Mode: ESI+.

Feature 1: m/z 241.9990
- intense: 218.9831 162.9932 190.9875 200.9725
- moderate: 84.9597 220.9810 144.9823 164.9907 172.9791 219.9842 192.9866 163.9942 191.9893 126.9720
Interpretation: Reads as inorganic or metal-containing ion. Estimated probability 0.80. Retention 0.2 min.

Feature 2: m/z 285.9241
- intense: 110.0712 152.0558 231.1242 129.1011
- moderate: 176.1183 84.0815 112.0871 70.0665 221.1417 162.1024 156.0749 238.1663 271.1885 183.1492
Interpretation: Fragments with one fitting formula: 84.0815 C5H10N+, 70.0665 C4H8N+. Commonly read as 84.0815 (lysine or pipecolate immonium), though other structures fit. Retention 0.3 min.

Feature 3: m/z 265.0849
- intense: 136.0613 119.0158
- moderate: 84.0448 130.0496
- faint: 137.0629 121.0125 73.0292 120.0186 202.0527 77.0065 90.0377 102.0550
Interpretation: [M+H]+ of C9H16N2O5S; best candidate, uncertain: Glutamyl-S-methylcysteine, CSCC(NC(=O)CCC(N)C(=O)O)C(=O)O. Class: Carboxylic acids and derivatives. Estimated probability 0.68. Retention 0.3 min.
Fragment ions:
- 136.0613 = C4H10NO4+
- 130.0496 = C5H8NO3+
- 119.0158 = C4H7O2S+
- 84.0448 = C4H6NO+
Candidates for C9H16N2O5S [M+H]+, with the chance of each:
- Glutamyl-S-methylcysteine, CSCC(NC(=O)CCC(N)C(=O)O)C(=O)O: 0.68
- something else: 0.32

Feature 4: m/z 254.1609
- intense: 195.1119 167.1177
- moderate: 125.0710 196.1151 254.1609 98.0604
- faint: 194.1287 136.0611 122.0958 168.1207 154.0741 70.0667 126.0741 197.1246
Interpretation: [M+H]+ of C11H19N5O2; a weak lead is Verpacamide A, NC(N)=NCCCC1NC(=O)C2CCCN2C1=O or something close to it. Class: Carboxylic acids and derivatives. Estimated probability 0.58. Retention 0.4 min.
Fragment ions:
- 254.1609 = C11H20N5O2+ (precursor)
- 195.1119 = C10H15N2O2+ (CH5N3 lost)
- 194.1287 = C10H16N3O+ (CH4N2O lost)
- 167.1177 = C9H15N2O+ (C2H5N3O lost)
- 125.0710 = C6H9N2O+
- 98.0604 = C5H8NO+
Candidates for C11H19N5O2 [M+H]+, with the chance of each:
- Verpacamide A, NC(N)=NCCCC1NC(=O)C2CCCN2C1=O: 0.58
- something else: 0.42

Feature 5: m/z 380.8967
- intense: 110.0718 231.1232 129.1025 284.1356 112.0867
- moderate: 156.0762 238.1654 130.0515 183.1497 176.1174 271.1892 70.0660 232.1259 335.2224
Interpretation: Fragments with one fitting formula: 70.0660 C4H8N+. Retention 0.4 min.

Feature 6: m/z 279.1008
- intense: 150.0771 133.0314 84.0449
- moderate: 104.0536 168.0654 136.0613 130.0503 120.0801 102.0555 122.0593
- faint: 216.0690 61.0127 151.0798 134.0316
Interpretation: [M+H]+ of C10H18N2O5S; best candidate, uncertain: gamma-Glutamylmethionine, CSCCC(NC(=O)CCC(N)C(=O)O)C(=O)O. Class: Carboxylic acids and derivatives. Estimated probability 0.67. Retention 0.5 min.
Fragment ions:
- 216.0690 = C9H14NO3S+ (CH5NO2 lost)
- 168.0654 = C8H10NO3+
- 150.0771 = C5H12NO4+
- 136.0613 = C4H10NO4+
- 133.0314 = C5H9O2S+
- 130.0503 = C5H8NO3+
- 122.0593 = C7H8NO+
- 120.0801 = C8H10N+
- 104.0536 = C4H10NS+
- 102.0555 = C4H8NO2+
- 84.0449 = C4H6NO+
Candidates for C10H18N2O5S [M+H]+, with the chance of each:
- gamma-Glutamylmethionine, CSCCC(NC(=O)CCC(N)C(=O)O)C(=O)O: 0.67
- something else: 0.33

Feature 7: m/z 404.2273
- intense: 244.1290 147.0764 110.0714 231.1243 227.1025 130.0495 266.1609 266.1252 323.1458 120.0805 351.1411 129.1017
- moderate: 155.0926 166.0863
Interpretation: No annotation. Retention 0.5 min.

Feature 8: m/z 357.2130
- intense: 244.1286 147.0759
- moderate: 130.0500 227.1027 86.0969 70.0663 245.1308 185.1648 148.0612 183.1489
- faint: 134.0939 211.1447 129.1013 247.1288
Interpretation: [M+H]+ of C16H28N4O5; a weak lead is Ile-Pro-Gln, CCC(C)C(N)C(=O)N1CCCC1C(=O)NC(CCC(N)=O)C(=O)O or something close to it. Estimated probability 0.53. Retention 0.6 min.
Fragment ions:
- 244.1286 = C10H18N3O4+
- 227.1027 = C10H15N2O4+
- 185.1648 = C10H21N2O+
- 183.1489 = C10H19N2O+
- 148.0612 = C5H10NO4+
- 147.0759 = C5H11N2O3+
- 130.0500 = C5H8NO3+
- 86.0969 = C5H12N+
- 70.0663 = C4H8N+
Candidates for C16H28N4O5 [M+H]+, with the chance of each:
- Ile-Pro-Gln, CCC(C)C(N)C(=O)N1CCCC1C(=O)NC(CCC(N)=O)C(=O)O: 0.38
- Leu-Pro-Gln, CC(C)CC(N)C(=O)N1CCCC1C(=O)NC(CCC(N)=O)C(=O)O: 0.20
- something else: 0.42

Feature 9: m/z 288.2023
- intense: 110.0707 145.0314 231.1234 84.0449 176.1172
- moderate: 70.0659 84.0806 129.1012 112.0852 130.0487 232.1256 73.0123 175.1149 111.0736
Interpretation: Tentative composition C12H26N5O3+. Another ion of the same compound would help confirm this. Estimated probability 0.52. Retention 0.7 min.
Fragment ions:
- 176.1172 = C10H14N3+
- 130.0487 = C5H8NO3+
- 129.1012 = C6H13N2O+
- 112.0852 = C5H10N3+
- 110.0707 = C5H8N3+
- 84.0806 = C5H10N+
- 84.0449 = C4H6NO+
- 70.0659 = C4H8N+

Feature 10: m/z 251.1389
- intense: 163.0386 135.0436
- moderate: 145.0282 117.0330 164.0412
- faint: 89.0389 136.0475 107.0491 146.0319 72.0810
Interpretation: [M+H]+ of C13H18N2O3, probably Caffeoyl putrescin, NCCCCNC(=O)C=Cc1ccc(O)c(O)c1. Class: Cinnamic acids and derivatives. Estimated probability 0.88. Retention 0.7 min.
Fragment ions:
- 163.0386 = C9H7O3+ caffeoyl acylium
- 135.0436 = C8H7O2+
- 117.0330 = C8H5O+
Candidates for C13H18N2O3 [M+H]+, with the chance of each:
- Caffeoyl putrescin, NCCCCNC(=O)C=Cc1ccc(O)c(O)c1: 0.88
- something else: 0.12

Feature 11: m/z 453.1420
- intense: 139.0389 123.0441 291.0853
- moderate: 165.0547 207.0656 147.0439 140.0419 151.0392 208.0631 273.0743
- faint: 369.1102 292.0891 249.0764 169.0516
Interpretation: [M+H]+ of C21H24O11; a weak lead is Catechin 7-O-glucopyranoside, OCC1OC(Oc2cc(O)c3c(c2)OC(c2ccc(O)c(O)c2)C(O)C3)C(O)C(O)C1O or something close to it. Class: Flavonoids. Estimated probability 0.52. Retention 0.8 min.
Fragment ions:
- 291.0853 = C15H15O6+
- 273.0743 = C15H13O5+
- 249.0764 = C13H13O5+
- 207.0656 = C11H11O4+
- 165.0547 = C9H9O3+
- 151.0392 = C8H7O3+
- 147.0439 = C9H7O2+
- 139.0389 = C7H7O3+
- 123.0441 = C7H7O2+
Candidates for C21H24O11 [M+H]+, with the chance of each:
- Catechin 7-O-glucopyranoside, OCC1OC(Oc2cc(O)c3c(c2)OC(c2ccc(O)c(O)c2)C(O)C3)C(O)C(O)C1O: 0.47
- Catechin-5-O-glucoside, OCC1OC(Oc2cc(O)cc3c2CC(O)C(c2ccc(O)c(O)c2)O3)C(O)C(O)C1O: 0.17
- Catechin 4'-O-glucopyranoside, OCC1OC(Oc2ccc(C3Oc4cc(O)cc(O)c4CC3O)cc2O)C(O)C(O)C1O: 0.07
- Catechin 3'-glucoside, OCC1OC(Oc2cc(C3Oc4cc(O)cc(O)c4CC3O)ccc2O)C(O)C(O)C1O: 0.05
- something else: 0.24

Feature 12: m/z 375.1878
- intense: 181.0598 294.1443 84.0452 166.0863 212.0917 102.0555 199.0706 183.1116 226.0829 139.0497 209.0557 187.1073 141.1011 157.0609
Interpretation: [M+H]+ of C15H26N4O7; a weak lead is Glu-Asn-Leu, CC(C)CC(NC(=O)C(CC(N)=O)NC(=O)C(N)CCC(=O)O)C(=O)O or something close to it. Estimated probability 0.51. Retention 0.8 min.
Fragment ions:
- 294.1443 = C14H20N3O4+ (CH7NO3 lost)
- 226.0829 = C9H12N3O4+
- 212.0917 = C10H14NO4+
- 199.0706 = C8H11N2O4+
- 187.1073 = C8H15N2O3+
- 183.1116 = C9H15N2O2+
- 181.0598 = C8H9N2O3+
- 166.0863 = C9H12NO2+
- 157.0609 = C6H9N2O3+
- 141.1011 = C7H13N2O+
- 139.0497 = C6H7N2O2+
- 102.0555 = C4H8NO2+
- 84.0452 = C4H6NO+
Candidates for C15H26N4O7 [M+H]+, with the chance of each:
- Glu-Asn-Leu, CC(C)CC(NC(=O)C(CC(N)=O)NC(=O)C(N)CCC(=O)O)C(=O)O: 0.21
- Glu-Asn-Ile, CCC(C)C(NC(=O)C(CC(N)=O)NC(=O)C(N)CCC(=O)O)C(=O)O: 0.07
- something else: 0.72

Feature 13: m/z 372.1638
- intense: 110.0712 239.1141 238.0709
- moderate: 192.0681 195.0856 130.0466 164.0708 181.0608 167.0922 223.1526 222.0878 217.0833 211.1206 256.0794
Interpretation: Not annotated. Retention 0.9 min.

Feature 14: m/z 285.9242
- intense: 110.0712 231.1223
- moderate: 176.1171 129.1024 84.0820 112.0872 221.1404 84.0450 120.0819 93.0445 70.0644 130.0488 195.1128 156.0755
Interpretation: Fragments with one fitting formula: 84.0820 C5H10N+, 84.0450 C4H6NO+, 70.0644 C4H8N+. Commonly read as 84.0820 (lysine or pipecolate immonium), though other structures fit. Retention 1.0 min.

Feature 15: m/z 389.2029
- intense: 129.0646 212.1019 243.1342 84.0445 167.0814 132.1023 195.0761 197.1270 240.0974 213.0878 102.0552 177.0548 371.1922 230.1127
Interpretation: [M+H]+ of C16H28N4O7; a weak lead is Glu-Gln-Leu, CC(C)CC(NC(=O)C(CCC(N)=O)NC(=O)C(N)CCC(=O)O)C(=O)O or something close to it. Estimated probability 0.51. Retention 1.0 min.
Fragment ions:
- 371.1922 = C16H27N4O6+ (H2O lost)
- 243.1342 = C11H19N2O4+
- 240.0974 = C10H14N3O4+
- 230.1127 = C9H16N3O4+
- 213.0878 = C9H13N2O4+
- 212.1019 = C9H14N3O3+
- 197.1270 = C10H17N2O2+
- 195.0761 = C9H11N2O3+
- 177.0548 = C10H9O3+
- 167.0814 = C8H11N2O2+
- 132.1023 = C6H14NO2+
- 129.0646 = C5H9N2O2+
- 102.0552 = C4H8NO2+
- 84.0445 = C4H6NO+
Candidates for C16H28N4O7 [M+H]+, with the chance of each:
- Glu-Gln-Leu, CC(C)CC(NC(=O)C(CCC(N)=O)NC(=O)C(N)CCC(=O)O)C(=O)O: 0.24
- Glu-Gln-Ile, CCC(C)C(NC(=O)C(CCC(N)=O)NC(=O)C(N)CCC(=O)O)C(=O)O: 0.06
- Gln-Glu-Leu, CC(C)CC(NC(=O)C(CCC(=O)O)NC(=O)C(N)CCC(N)=O)C(=O)O: 0.03
- something else: 0.67

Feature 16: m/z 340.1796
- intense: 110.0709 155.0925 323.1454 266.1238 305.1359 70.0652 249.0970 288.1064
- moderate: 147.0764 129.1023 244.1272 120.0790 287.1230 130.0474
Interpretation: Fragments with one fitting formula: 70.0652 C4H8N+. Commonly read as 70.0652 (proline immonium), though other structures fit. Retention 1.0 min.

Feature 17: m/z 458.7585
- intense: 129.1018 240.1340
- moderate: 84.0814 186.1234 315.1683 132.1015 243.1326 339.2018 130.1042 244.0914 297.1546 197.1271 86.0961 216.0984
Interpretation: Fragments with one fitting formula: 86.0961 C5H12N+, 84.0814 C5H10N+. Commonly read as 84.0814 (lysine or pipecolate immonium), though other structures fit. Retention 1.0 min.

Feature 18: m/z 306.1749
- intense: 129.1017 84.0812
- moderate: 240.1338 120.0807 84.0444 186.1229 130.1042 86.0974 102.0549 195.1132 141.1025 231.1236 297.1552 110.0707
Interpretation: Fragments with one fitting formula: 102.0549 C4H8NO2+, 86.0974 C5H12N+, 84.0812 C5H10N+. Commonly read as 84.0812 (lysine or pipecolate immonium), though other structures fit. Retention 1.0 min.

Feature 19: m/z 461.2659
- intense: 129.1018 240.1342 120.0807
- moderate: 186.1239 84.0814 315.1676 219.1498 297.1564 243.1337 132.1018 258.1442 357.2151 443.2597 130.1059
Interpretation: Fragments with one fitting formula: 84.0814 C5H10N+. Commonly read as 84.0814 (lysine or pipecolate immonium), though other structures fit. Retention 1.1 min.

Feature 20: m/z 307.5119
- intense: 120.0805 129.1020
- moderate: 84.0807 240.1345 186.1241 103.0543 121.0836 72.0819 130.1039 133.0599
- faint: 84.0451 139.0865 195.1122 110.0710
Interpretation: Fragments with one fitting formula: 84.0807 C5H10N+, 72.0819 C4H10N+. Commonly read as 84.0807 (lysine or pipecolate immonium), though other structures fit. Retention 1.1 min.

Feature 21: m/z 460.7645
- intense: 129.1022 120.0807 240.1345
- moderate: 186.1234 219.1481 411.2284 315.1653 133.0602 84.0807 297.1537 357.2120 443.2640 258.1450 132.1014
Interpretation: Fragments with one fitting formula: 84.0807 C5H10N+. Retention 1.1 min.

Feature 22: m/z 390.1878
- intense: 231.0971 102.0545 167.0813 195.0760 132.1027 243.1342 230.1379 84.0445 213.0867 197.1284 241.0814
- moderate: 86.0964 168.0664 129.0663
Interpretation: [M+H]+ of C16H27N3O8; a weak lead is Glu-Glu-Ile, CCC(C)C(NC(=O)C(CCC(=O)O)NC(=O)C(N)CCC(=O)O)C(=O)O or something close to it. Estimated probability 0.52. Retention 1.1 min.
Fragment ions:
- 243.1342 = C11H19N2O4+
- 241.0814 = C10H13N2O5+
- 231.0971 = C9H15N2O5+
- 230.1379 = C11H20NO4+
- 213.0867 = C9H13N2O4+
- 197.1284 = C10H17N2O2+
- 195.0760 = C9H11N2O3+
- 168.0664 = C8H10NO3+
- 167.0813 = C8H11N2O2+
- 132.1027 = C6H14NO2+
- 129.0663 = C5H9N2O2+
- 102.0545 = C4H8NO2+
- 86.0964 = C5H12N+
- 84.0445 = C4H6NO+
Candidates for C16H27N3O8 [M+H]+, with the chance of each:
- Glu-Glu-Leu, CC(C)CC(NC(=O)C(CCC(=O)O)NC(=O)C(N)CCC(=O)O)C(=O)O: 0.30
- Glu-Glu-Ile, CCC(C)C(NC(=O)C(CCC(=O)O)NC(=O)C(N)CCC(=O)O)C(=O)O: 0.08
- something else: 0.62

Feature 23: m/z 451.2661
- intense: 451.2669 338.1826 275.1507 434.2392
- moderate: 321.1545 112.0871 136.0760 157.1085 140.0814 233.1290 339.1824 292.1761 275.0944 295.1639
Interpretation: [M+H]+ of C21H34N6O5; a weak lead is Arg-Tyr-Ile, CCC(C)C(NC(=O)C(Cc1ccc(O)cc1)NC(=O)C(N)CCCN=C(N)N)C(=O)O or something close to it. Class: Polypeptides. Estimated probability 0.52. Retention 1.5 min.
Fragment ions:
- 451.2669 = C21H35N6O5+ (precursor)
- 434.2392 = C21H32N5O5+ (NH3 lost)
- 339.1824 = C19H23N4O2+
- 321.1545 = C15H21N4O4+
- 295.1639 = C15H23N2O4+
- 292.1761 = C14H22N5O2+
- 233.1290 = C13H17N2O2+
- 157.1085 = C6H13N4O+
- 140.0814 = C6H10N3O+
- 136.0760 = C8H10NO+
- 112.0871 = C5H10N3+

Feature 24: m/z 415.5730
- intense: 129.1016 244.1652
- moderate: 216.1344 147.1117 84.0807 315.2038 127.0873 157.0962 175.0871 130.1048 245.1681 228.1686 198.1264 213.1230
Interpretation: Fragments with one fitting formula: 84.0807 C5H10N+. Commonly read as 84.0807 (lysine or pipecolate immonium), though other structures fit. Retention 1.7 min.

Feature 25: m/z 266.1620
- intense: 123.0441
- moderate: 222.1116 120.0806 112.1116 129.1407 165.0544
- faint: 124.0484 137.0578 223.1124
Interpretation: Fragments with one fitting formula: 112.1116 C7H14N+. Retention 1.7 min.

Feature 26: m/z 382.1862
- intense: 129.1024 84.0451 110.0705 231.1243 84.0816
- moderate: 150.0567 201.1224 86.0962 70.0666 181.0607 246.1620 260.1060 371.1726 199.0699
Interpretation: Fragments with one fitting formula: 86.0962 C5H12N+, 84.0816 C5H10N+, 84.0451 C4H6NO+, 70.0666 C4H8N+. Commonly read as 86.0962 (leucine or isoleucine immonium), 84.0816 (lysine or pipecolate immonium), 84.0451 (glutamate or glutamine fragment), though other structures fit. Retention 1.8 min.

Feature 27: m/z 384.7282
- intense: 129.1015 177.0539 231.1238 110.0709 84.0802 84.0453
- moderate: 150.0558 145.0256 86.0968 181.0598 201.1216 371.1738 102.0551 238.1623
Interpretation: Fragments with one fitting formula: 102.0551 C4H8NO2+, 86.0968 C5H12N+, 84.0802 C5H10N+, 84.0453 C4H6NO+. Commonly read as 86.0968 (leucine or isoleucine immonium), 84.0802 (lysine or pipecolate immonium), 84.0453 (glutamate or glutamine fragment), though other structures fit. Retention 1.8 min.

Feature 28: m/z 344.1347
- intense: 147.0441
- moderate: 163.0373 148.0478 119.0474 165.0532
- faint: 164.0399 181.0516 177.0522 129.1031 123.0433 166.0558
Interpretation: [M+NH4]+ of C15H18O8; a weak lead is Coumaroyl Hexoside, O=C(C=Cc1ccc(O)cc1)OC1OC(CO)C(O)C(O)C1O or something close to it. Class: Cinnamic acids and derivatives. Estimated probability 0.56. Retention 1.9 min.
Fragment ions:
- 165.0532 = C9H9O3+
- 163.0373 = C9H7O3+
- 147.0441 = C9H7O2+
- 119.0474 = C8H7O+
Candidates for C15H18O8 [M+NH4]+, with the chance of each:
- Coumaroyl Hexoside, O=C(C=Cc1ccc(O)cc1)OC1OC(CO)C(O)C(O)C1O: 0.56
- O=C(C=Cc1ccccc1O)OC1OC(CO)C(O)C(O)C1O: 0.05
- O=C(C=Cc1ccc(O)cc1)OCC1OC(O)C(O)C(O)C1O: 0.04
- O=C(O)C=Cc1ccc(OC2OC(CO)C(O)C(O)C2O)cc1: 0.04
- something else: 0.31

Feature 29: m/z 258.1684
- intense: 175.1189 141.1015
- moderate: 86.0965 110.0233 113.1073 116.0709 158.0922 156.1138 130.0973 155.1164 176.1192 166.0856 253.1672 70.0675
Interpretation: Fragments with one fitting formula: 116.0709 C5H10NO2+, 113.1073 C6H13N2+, 86.0965 C5H12N+. Commonly read as 86.0965 (leucine or isoleucine immonium), though other structures fit. Retention 2.0 min.

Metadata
Source given for the study: food metagenome
MS platform: maXis
Sample: material: Burrito_with_beans_meatless; setting: solid material, frozen; method: C18 reverse phase UHPLC, ESI positive, Bruker maXis impact HD; food category: food_source_complex; extract: ethanol-water (19:1)
Project: GFOP - Food - Beverage - Data set 1
Tags: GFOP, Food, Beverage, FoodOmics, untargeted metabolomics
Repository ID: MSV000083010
